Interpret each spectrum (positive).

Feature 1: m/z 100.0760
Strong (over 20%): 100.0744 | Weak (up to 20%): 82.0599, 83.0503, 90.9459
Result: Tentative composition C5H10NO+. This scan alone may not settle the call. Observed at 0.6 min.

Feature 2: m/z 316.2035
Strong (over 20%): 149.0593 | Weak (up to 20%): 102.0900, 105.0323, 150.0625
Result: Ranked ion formulas (unconfirmed): C16H31NO3P+ (34% of fragment height). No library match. Observed at 1.8 min.

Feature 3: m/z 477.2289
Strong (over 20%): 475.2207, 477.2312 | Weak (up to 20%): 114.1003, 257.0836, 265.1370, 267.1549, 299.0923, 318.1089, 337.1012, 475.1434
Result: Tentative composition C29H34ClN2O2+. Observed at 2.4 min.

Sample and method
Organism or sample type: Homo sapiens
Acquired on: maXis
Study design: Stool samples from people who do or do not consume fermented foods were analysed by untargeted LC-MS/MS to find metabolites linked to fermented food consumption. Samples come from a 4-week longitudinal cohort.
Sample metadata: material: feces
Project: Danone fermentation study
